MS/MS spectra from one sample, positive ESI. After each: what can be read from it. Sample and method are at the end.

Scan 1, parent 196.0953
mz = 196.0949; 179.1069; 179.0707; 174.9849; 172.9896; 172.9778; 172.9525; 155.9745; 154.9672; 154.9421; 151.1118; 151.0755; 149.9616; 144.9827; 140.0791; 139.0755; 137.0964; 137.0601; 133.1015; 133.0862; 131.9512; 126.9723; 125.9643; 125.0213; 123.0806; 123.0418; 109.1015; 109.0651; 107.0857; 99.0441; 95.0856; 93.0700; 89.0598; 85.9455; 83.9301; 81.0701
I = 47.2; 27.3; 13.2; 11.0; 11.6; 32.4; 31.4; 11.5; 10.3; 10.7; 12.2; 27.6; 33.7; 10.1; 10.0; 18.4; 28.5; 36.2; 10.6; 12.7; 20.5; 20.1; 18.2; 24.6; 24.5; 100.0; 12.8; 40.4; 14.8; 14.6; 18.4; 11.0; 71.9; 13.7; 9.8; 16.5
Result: Small ions: 133.0862 C6H13O3+, 109.1015 C8H13+, 109.0651 C7H9O+, 107.0857 C8H11+, 99.0441 C5H7O2+, 95.0856 C7H11+, 93.0700 C7H9+, 89.0598 C4H9O2+, 81.0701 C6H9+. No confident formula. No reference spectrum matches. RT = 72 s

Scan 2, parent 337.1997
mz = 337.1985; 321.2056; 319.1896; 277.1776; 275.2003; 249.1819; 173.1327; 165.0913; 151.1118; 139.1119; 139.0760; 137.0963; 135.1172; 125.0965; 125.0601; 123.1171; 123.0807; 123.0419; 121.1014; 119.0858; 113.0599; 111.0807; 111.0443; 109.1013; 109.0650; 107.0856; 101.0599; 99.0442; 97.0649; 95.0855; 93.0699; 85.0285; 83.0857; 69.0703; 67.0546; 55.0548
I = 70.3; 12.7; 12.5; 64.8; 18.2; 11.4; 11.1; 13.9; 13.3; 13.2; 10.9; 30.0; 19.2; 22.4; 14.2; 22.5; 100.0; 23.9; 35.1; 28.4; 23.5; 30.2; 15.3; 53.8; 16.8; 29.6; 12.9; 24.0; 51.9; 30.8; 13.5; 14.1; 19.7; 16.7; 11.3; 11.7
ion = C17H30NaO5+ precursor; -; C17H28NaO4+ loss of H2O; C15H26NaO3+ loss of C2H4O2; -; C14H26NaO2+ loss of C3H4O3; C13H17+; C10H13O2+; C10H15O+; C9H15O+; C8H11O2+; -; C10H15+; C8H13O+; C7H9O2+; C9H15+; -; C5H8NaO2+; -; C9H11+; C6H9O2+; C7H11O+; C6H7O2+; C8H13+; C7H9O+; C8H11+; C5H9O2+; C5H7O2+; C6H9O+; C7H11+; C7H9+; C4H5O2+; C6H11+; C5H9+; C5H7+; C4H7+
Result: Tentative composition C17H30NaO5+. This ion alone may not settle the call. RT = 259 s

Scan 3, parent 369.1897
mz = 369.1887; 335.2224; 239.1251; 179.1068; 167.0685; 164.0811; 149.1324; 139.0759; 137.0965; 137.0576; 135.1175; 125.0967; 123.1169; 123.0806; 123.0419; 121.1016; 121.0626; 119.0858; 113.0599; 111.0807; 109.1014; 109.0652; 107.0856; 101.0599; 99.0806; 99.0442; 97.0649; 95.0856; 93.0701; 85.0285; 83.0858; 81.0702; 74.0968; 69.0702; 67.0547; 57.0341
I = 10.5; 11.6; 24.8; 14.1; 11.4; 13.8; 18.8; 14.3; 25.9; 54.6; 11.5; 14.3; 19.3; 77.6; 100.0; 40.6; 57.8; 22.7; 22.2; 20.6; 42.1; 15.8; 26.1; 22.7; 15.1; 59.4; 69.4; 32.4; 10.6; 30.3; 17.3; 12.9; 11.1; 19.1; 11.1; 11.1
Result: Small ions: 149.1324 C11H17+, 135.1175 C10H15+, 125.0967 C8H13O+, 123.1169 C9H15+, 119.0858 C9H11+, 113.0599 C6H9O2+, 111.0807 C7H11O+, 109.1014 C8H13+, 109.0652 C7H9O+, 107.0856 C8H11+, 101.0599 C5H9O2+, 99.0806 C6H11O+, 99.0442 C5H7O2+, 97.0649 C6H9O+, 95.0856 C7H11+, 93.0701 C7H9+, 85.0285 C4H5O2+, 83.0858 C6H11+, 81.0702 C6H9+, 74.0968 C4H12N+, 69.0702 C5H9+, 67.0547 C5H7+, 57.0341 C3H5O+. No confident formula. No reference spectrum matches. RT = 275 s

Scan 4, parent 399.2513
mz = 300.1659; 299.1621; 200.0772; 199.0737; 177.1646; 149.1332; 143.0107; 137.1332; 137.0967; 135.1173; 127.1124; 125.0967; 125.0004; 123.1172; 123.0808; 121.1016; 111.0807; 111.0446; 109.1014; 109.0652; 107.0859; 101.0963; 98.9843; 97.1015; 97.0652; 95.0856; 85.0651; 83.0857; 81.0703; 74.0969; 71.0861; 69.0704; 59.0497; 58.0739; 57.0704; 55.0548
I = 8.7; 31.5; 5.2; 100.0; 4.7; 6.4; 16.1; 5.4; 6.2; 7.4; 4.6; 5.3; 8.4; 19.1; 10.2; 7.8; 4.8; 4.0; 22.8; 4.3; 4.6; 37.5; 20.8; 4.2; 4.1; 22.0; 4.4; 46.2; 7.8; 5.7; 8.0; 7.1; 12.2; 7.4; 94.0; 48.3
ion = -; C12H28O6P+; -; C6H16O5P+; C13H21+; C11H17+; C2H8O5P+; C10H17+; -; C10H15+; C8H15O+; C8H13O+; C2H6O4P+; C9H15+; -; -; C7H11O+; C6H7O2+; C8H13+; C7H9O+; C8H11+; C6H13O+; H4O4P+; C7H13+; C6H9O+; C7H11+; C5H9O+; C6H11+; C6H9+; -; C5H11+; C5H9+; C3H7O+; -; C4H9+; C4H7+
Result: Tentatively Tri(butoxyethyl)phosphate, CCCCOCCOP(=O)(OCCOCCCC)OCCOCCCC (C18H39O7P, [M+H]+). RT = 335 s.
Ranked candidates for C18H39O7P [M+H]+: Tri(butoxyethyl)phosphate, CCCCOCCOP(=O)(OCCOCCCC)OCCOCCCC, p=67% | tris[2-(2-methylpropoxy)ethyl] phosphate, CC(C)COCCOP(=O)(OCCOCC(C)C)OCCOCC(C)C, p=3% | tris(2-butan-2-yloxyethyl) phosphate, CCC(C)OCCOP(=O)(OCCOC(C)CC)OCCOC(C)CC, p=3% | not listed, p=27%

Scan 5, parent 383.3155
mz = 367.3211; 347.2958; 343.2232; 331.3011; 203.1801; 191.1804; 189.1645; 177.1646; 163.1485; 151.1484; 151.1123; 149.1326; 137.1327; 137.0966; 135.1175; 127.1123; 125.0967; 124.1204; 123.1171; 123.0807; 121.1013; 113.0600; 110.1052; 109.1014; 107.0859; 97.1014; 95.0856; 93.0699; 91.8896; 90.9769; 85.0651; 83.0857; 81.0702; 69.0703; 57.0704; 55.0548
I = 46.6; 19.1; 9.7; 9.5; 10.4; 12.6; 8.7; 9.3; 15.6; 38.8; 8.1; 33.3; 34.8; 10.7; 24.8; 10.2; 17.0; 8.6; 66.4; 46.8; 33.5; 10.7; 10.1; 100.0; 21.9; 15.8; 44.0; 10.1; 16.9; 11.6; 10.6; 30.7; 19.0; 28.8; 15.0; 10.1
ion = -; C23H39O2+ loss of 2 H2O; -; -; C15H23+; C14H23+; C14H21+; C13H21+; C12H19+; C11H19+; C10H15O+; C11H17+; C10H17+; -; C10H15+; C8H15O+; C8H13O+; -; C9H15+; -; -; C6H9O2+; -; C8H13+; C8H11+; C7H13+; C7H11+; C7H9+; -; -; C5H9O+; C6H11+; C6H9+; C5H9+; C4H9+; C4H7+
Result: Likely formula C23H42O4 ([M+H]+, ion C23H43O4+). RT = 357 s

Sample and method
Source: Mus musculus
MS platform: Q Exactive
Preparation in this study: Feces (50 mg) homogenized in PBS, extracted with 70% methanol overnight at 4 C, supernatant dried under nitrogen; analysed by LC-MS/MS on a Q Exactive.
Material: feces
Treatment: mono-colonized with Clostridium ramosum
Study: Mono-Colonized GF Reporter Mice
Keywords: Germ-free, Mouse
